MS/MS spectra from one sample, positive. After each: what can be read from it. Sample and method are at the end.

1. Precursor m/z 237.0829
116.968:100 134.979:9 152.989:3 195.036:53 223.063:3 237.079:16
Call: Probably not a sample metabolite as such: calcium adduct ion, CaC8H21O3S+. (p = 0.93). RT = 66.1 min

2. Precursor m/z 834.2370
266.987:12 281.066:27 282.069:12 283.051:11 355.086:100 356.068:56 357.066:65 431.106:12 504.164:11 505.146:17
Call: Reads as siloxane background ion. This scan alone may not settle the call. (p = 0.93). RT = 64.3 min

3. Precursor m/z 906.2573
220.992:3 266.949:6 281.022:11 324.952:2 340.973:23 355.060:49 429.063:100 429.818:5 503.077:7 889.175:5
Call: Reads as siloxane background ion. This scan alone may not settle the call. (p = 0.93). RT = 65.7 min

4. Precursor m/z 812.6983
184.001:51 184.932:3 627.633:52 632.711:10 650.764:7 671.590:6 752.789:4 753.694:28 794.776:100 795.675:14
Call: Tentative composition C48H94NO8+. (p = 0.79). RT = 62.6 min.
Assigned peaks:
  753.694 C47H93O6+ (CHNO2 lost)
  627.633 C43H81NO+•
  184.001 C7H4O6+•

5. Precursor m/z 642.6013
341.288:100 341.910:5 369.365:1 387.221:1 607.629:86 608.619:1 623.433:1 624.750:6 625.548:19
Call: Tentative composition C39H80NO5+. Much of the strong signal is not assigned to this ion. RT = 64.4 min

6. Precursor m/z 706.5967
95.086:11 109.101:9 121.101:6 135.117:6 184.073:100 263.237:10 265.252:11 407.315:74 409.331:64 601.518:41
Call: Low-mass fragments fit 135.117 C10H15+, 121.101 C9H13+, 109.101 C8H13+, 95.086 C7H11+. No confident formula. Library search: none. RT = 62.8 min

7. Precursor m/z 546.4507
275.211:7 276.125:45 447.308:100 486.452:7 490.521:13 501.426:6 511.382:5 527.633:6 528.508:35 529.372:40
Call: The ion is C34H60NO4+. This scan alone may not settle the call. RT = 64.8 min

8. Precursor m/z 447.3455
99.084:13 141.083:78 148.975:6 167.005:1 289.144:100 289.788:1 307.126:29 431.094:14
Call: Tentative composition C28H47O4+. Much of the strong signal is not assigned to this ion. RT = 65.2 min

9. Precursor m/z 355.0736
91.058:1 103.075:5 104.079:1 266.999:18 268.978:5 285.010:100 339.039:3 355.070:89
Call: Reads as siloxane background ion. (p = 0.95). RT = 63.2 min

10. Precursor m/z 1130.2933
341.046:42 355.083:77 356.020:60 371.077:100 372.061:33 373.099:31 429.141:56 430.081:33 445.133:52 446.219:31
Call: Reads as siloxane background ion. This scan alone may not settle the call. (p = 0.93). RT = 63.8 min

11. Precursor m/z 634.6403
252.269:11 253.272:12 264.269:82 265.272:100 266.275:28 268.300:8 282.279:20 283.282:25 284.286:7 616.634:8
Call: Tentative composition C42H82NO2+. What was isolated is the M+2 isotope of that ion. RT = 64.9 min

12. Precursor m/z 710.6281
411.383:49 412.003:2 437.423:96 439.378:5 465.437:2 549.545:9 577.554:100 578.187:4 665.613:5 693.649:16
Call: Tentative composition C43H84NO6+. (p = 0.59). RT = 65.6 min.
Assigned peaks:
  577.554 C38H73O3+
  439.378 C27H51O4+
  411.383 C26H51O3+

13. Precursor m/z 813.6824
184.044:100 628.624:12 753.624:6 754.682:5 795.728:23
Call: Tentative composition C47H94N2O6P+. (p = 0.53). RT = 65.7 min.
Assigned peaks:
  754.682 C46H93NO4P+ (CHNO2 lost)
  753.624 C44H86N2O5P+ (C3H8O lost)

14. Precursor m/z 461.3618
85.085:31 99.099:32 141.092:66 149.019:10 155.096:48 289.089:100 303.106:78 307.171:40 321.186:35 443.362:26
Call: The ion is C29H49O4+. This scan alone may not settle the call. Much of the strong signal is not assigned to this ion. RT = 63.7 min

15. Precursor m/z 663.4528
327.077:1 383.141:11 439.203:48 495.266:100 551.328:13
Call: [M+H]+ of C42H63O4P; probably Tris(2,4-di-tert-butylphenyl)phosphate, CC(C)(C)c1ccc(OP(=O)(Oc2ccc(C(C)(C)C)cc2C(C)(C)C)Oc2ccc(C(C)(C)C)cc2C(C)(C)C)c(C(C)(C)C)c1 or a near isomer. (p = 0.83). RT = 64.8 min.
Chance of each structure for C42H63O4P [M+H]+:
  Tris(2,4-di-tert-butylphenyl)phosphate, CC(C)(C)c1ccc(OP(=O)(Oc2ccc(C(C)(C)C)cc2C(C)(C)C)Oc2ccc(C(C)(C)C)cc2C(C)(C)C)c(C(C)(C)C)c1 (0.43)
  tris(3,5-ditert-butylphenyl) phosphate, CC(C)(C)c1cc(OP(=O)(Oc2cc(C(C)(C)C)cc(C(C)(C)C)c2)Oc2cc(C(C)(C)C)cc(C(C)(C)C)c2)cc(C(C)(C)C)c1 (0.03)
  something else (0.54)
Assigned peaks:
  551.328 C34H48O4P+
  495.266 C30H40O4P+
  439.203 C26H32O4P+
  383.141 C22H24O4P+

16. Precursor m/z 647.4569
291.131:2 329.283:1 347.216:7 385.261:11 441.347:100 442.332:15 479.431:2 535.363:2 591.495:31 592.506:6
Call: Tentatively Irgafos 168, CC(C)(C)c1ccc(OP(Oc2ccc(C(C)(C)C)cc2C(C)(C)C)Oc2ccc(C(C)(C)C)cc2C(C)(C)C)c(C(C)(C)C)c1 (C42H63O3P, [M+H]+). This scan alone may not settle the call. (p = 0.53). RT = 64.5 min.
Chance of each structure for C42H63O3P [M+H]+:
  Irgafos 168, CC(C)(C)c1ccc(OP(Oc2ccc(C(C)(C)C)cc2C(C)(C)C)Oc2ccc(C(C)(C)C)cc2C(C)(C)C)c(C(C)(C)C)c1 (0.53)
  tris(3,5-ditert-butylphenyl) phosphite, CC(C)(C)c1cc(OP(Oc2cc(C(C)(C)C)cc(C(C)(C)C)c2)Oc2cc(C(C)(C)C)cc(C(C)(C)C)c2)cc(C(C)(C)C)c1 (0.03)
  something else (0.44)
Assigned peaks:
  441.347 C26H50O3P+

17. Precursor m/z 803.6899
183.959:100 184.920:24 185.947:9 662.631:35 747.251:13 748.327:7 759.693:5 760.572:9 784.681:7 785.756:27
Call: Tentative composition C46H94N2O6P+. What was isolated is the M+2 isotope of that ion. RT = 64.8 min

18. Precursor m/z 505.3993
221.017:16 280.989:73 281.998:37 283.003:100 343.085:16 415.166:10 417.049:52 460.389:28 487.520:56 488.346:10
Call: Reads as siloxane background ion. This scan alone may not settle the call. (p = 0.93). RT = 62.7 min

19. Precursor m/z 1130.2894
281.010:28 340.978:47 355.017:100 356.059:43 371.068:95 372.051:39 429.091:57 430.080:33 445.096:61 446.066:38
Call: Reads as siloxane background ion. This scan alone may not settle the call. (p = 0.91). RT = 62.9 min

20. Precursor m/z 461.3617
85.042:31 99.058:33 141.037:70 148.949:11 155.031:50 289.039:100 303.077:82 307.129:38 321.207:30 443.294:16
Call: The ion is C29H49O4+. This scan alone may not settle the call. Much of the strong signal is not assigned to this ion. RT = 64.8 min

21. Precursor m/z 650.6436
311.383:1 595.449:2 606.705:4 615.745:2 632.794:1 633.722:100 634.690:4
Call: Tentative composition C42H84NO3+. Much of the strong signal is not assigned to this ion. RT = 64.9 min

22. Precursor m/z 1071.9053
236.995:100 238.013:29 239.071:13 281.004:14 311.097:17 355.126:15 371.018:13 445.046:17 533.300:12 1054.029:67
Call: Tentative composition C72H120NaO4+. Another ion of the same compound would help confirm this. Much of the strong signal is not assigned to this ion. RT = 65.5 min

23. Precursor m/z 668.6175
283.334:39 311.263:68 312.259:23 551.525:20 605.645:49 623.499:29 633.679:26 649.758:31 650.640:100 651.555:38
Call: Tentative composition C41H82NO5+. RT = 62.7 min

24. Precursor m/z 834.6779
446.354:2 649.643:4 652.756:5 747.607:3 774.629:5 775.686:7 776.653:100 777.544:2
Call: Probably HexCer 42:1;O2, C48H93NO8, as [M+Na]+. Another ion of the same compound would help confirm this. (p = 0.74). RT = 62.7 min

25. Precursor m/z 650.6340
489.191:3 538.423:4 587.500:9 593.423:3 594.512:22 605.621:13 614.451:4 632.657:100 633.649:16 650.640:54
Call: Reads as inorganic or metal-containing ion. (p = 0.65). RT = 63.1 min

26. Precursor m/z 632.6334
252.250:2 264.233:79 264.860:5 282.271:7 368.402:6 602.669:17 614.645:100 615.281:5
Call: The ion is C42H82NO2+. This scan alone may not settle the call. Much of the strong signal is not assigned to this ion. RT = 64.9 min

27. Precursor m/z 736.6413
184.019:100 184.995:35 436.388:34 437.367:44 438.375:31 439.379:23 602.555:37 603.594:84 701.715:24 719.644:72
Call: Tentative composition C45H86NO6+. This scan alone may not settle the call. RT = 64.5 min

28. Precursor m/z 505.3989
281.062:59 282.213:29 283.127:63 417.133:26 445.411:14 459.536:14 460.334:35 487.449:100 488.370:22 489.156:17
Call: Reads as siloxane background ion. This scan alone may not settle the call. (p = 0.93). RT = 63.7 min

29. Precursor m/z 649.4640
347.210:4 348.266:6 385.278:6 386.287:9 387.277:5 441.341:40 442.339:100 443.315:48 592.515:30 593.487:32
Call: Tentative composition C42H64O3P+. What was isolated is the M+2 isotope of that ion. RT = 64.7 min

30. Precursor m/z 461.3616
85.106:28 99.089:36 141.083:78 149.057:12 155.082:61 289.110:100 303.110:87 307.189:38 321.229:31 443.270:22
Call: The ion is C29H49O4+. This scan alone may not settle the call. Much of the strong signal is not assigned to this ion. RT = 62.7 min

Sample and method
Sample origin: Mus musculus
Mass spectrometer: LTQ Orbitrap Velos Pro
Preparation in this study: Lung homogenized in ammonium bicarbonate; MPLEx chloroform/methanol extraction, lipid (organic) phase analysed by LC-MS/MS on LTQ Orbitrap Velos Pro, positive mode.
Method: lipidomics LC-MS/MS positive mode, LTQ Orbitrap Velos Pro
Treatment: mock inoculation (PBS)
Material: lung
Time: 7 days
Title: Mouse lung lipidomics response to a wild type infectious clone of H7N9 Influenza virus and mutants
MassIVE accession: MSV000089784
